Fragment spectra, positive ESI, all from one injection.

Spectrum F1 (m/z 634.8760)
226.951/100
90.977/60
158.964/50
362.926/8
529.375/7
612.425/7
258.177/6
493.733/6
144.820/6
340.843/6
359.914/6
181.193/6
Reads as inorganic or metal-containing ion. Confidence 0.80. RT = 495 s

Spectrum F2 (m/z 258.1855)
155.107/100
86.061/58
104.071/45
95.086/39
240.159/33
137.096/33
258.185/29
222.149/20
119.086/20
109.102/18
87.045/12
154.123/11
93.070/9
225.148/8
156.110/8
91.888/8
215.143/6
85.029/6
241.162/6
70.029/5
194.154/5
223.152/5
Low-mass fragments fit 154.123 C9H16NO+, 137.096 C9H13O+, 119.086 C9H11+, 109.102 C8H13+, 95.086 C7H11+, 93.070 C7H9+, 86.061 C4H8NO+. RT = 199 s

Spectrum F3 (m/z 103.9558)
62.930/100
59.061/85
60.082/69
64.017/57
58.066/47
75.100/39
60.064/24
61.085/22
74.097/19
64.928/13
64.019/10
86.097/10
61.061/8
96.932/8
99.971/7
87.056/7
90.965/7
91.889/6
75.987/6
Unassigned. RT = 493 s

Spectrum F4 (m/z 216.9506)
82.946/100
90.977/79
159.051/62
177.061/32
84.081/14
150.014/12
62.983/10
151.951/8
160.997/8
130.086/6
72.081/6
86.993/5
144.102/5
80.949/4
No annotation. RT = 14 s

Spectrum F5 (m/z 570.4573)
89.060/100 (C4H9O2+)
133.086/62 (C6H13O3+)
57.071/48 (C4H9+)
71.086/44 (C5H11+)
85.102/28 (C6H13+)
177.112/15 (C8H17O4+)
69.071/5 (C5H9+)
117.091/5 (C6H13O2+)
87.045/5 (C4H7O2+)
73.065/5 (C4H9O+)
90.064/5
[M+NH4]+ of C29H60O9; a weak lead is CCCCCCCCCCCCCOCCOCCOCCOCCOCCOCCOCCOCCO or something close to it. Class: Organooxygen compounds. Confidence 0.52. RT = 355 s.
Candidates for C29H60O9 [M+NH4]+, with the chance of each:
- CCCCCCCCCCCCCOCCOCCOCCOCCOCCOCCOCCOCCO, p=0.41
- CC(C)CCCCCCCCCCOCCOCCOCCOCCOCCOCCOCCOCCO, p=0.10
- not listed, p=0.49

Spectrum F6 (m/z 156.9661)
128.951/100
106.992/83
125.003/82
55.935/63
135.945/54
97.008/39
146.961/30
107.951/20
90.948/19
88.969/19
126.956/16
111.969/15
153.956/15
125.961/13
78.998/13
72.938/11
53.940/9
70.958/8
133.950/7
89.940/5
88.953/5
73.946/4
Reads as inorganic or metal-containing ion. Confidence 0.80. RT = 555 s

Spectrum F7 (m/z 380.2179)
72.081/100 (C4H10N+)
171.149/69 (C9H19N2O+)
199.144/24 (C10H19N2O2+)
172.153/8
182.081/7 (C9H12NO3+)
70.066/5 (C4H8N+)
136.076/4 (C8H10NO+)
[M+H]+ of C19H29N3O5; probably Val-Val-Tyr, CC(C)C(N)C(=O)NC(C(=O)NC(Cc1ccc(O)cc1)C(=O)O)C(C)C or a near isomer. Class: Polypeptides. Confidence 0.71. RT = 121 s.
Candidates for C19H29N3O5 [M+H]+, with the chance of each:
- Val-Val-Tyr, CC(C)C(N)C(=O)NC(C(=O)NC(Cc1ccc(O)cc1)C(=O)O)C(C)C, p=0.71
- not listed, p=0.29

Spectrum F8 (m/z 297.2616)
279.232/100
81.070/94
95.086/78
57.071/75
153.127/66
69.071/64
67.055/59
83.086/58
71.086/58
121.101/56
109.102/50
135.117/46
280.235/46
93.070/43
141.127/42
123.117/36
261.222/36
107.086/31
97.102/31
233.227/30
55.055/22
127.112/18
The ion is C18H34NO2+. The selected precursor is its M+1 isotope peak. Confidence 0.97. RT = 326 s

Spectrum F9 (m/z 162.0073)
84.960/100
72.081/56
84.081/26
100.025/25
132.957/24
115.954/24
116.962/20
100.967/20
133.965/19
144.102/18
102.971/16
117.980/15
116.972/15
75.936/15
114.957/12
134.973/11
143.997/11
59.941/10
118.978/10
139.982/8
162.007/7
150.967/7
Reads as inorganic or metal-containing ion. This scan alone may not settle the call. Confidence 0.78. RT = 12 s

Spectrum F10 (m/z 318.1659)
141.066/100 (C6H9N2O2+)
187.071/59 (C7H11N2O4+)
86.097/58 (C5H12N+)
132.102/56 (C6H14NO2+)
159.076/52 (C6H11N2O3+)
247.129/17 (C10H19N2O5+ (C3H5NO lost))
115.087/16 (C5H11N2O+)
201.124/7 (C9H17N2O3+)
166.106/7
295.738/7
80.958/7
156.028/7
87.100/7
158.061/6 (C10H8NO+)
66.912/6
[M+H]+ of C13H23N3O6; a weak lead is Gly-Glu-Leu, CC(C)CC(NC(=O)C(CCC(=O)O)NC(=O)CN)C(=O)O or something close to it. Class: Carboxylic acids and derivatives. Confidence 0.51. RT = 55 s.
Candidates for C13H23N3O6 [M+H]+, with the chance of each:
- Gly-Glu-Leu, CC(C)CC(NC(=O)C(CCC(=O)O)NC(=O)CN)C(=O)O, p=0.33
- Gly-Glu-Ile, CCC(C)C(NC(=O)C(CCC(=O)O)NC(=O)CN)C(=O)O, p=0.09
- not listed, p=0.58

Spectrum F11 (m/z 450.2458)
450.246/100 (precursor)
303.177/81
70.066/57 (C4H8N+)
84.045/36 (C4H6NO+)
268.140/32 (C11H18N5O3+)
285.168/31 (C11H21N6O3+)
120.081/30 (C8H10N+)
209.092/25
115.087/22 (C5H11N2O+)
175.119/17 (C6H15N4O2+)
286.151/16 (C11H20N5O4+)
112.087/16 (C5H10N3+)
251.114/16 (C11H15N4O3+)
166.086/16 (C9H12NO2+)
83.061/16 (C4H7N2+)
267.156/15
101.071/14 (C4H9N2O+)
113.071/14 (C5H9N2O+)
415.209/14
141.055/13 (C7H9O3+)
225.134/12
129.066/11 (C5H9N2O2+)
The ion is C20H32N7O5+. Class: Polypeptides. Confidence 1.00. RT = 35 s

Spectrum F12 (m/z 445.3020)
233.149/100 (C10H21N2O4+)
86.097/87 (C5H12N+)
185.165/66 (C10H21N2O+)
179.048/55
74.061/46 (C3H8NO+)
139.112/43 (C9H15O+)
72.081/38 (C4H10N+)
76.022/33
213.160/32 (C11H21N2O2+)
162.022/31
132.102/19 (C6H14NO2+)
314.207/17
70.066/16 (C4H8N+)
215.139/16 (C10H19N2O3+)
308.091/16
233.059/14
130.050/10 (C5H8NO3+)
234.152/10
144.012/10
186.169/9
120.066/9 (C4H10NO3+)
205.097/8 (C11H13N2O2+)
C21H41N4O6+; most likely C21H40N4O6 as [M+H]+. No structure assigned. This scan alone may not settle the call. Confidence 0.93. RT = 168 s

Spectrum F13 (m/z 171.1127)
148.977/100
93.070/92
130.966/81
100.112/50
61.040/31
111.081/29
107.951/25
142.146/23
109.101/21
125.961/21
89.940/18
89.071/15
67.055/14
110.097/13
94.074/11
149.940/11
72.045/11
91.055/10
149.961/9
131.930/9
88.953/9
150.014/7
C8H15N2O2+; most likely C8H14N2O2 as [M+H]+. No structure assigned. RT = 117 s

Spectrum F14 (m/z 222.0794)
174.076/100 (C7H12NO4+ (CH4S lost))
104.053/88 (C4H10NS+)
155.975/73
128.071/61 (C6H10NO2+ (C2H6O2S lost))
200.972/48
56.050/43 (C3H6N+)
149.023/42
156.982/41
137.964/39
177.956/38
113.964/35 (C3NO2S+)
176.074/28 (C7H14NO2S+ (CH2O2 lost))
172.952/27
159.969/22
141.959/19
133.032/17 (C5H9O2S+ (C3H7NO2 lost))
174.993/17
61.011/16 (C2H5S+)
150.058/16 (C5H12NO2S+ (C3H4O2 lost))
182.962/14
102.055/12 (C4H8NO2+)
130.050/12 (C5H8NO3+ (C3H8OS lost))
[M+H]+ of C8H15NO4S; a weak lead is N-lactoyl-Methionine, CSCCC(NC(=O)C(C)O)C(=O)O or something close to it. Class: Carboxylic acids and derivatives. Confidence 0.51. RT = 90 s.
Candidates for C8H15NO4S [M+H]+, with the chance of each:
- N-lactoyl-Methionine, CSCCC(NC(=O)C(C)O)C(=O)O, p=0.34
- not listed, p=0.66

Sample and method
Organism or sample type: Homo sapiens
MS platform: Q Exactive
Study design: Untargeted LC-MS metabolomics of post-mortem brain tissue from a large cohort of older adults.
This injection: material: brain tissue
Data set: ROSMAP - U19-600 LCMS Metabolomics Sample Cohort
Tags: brain
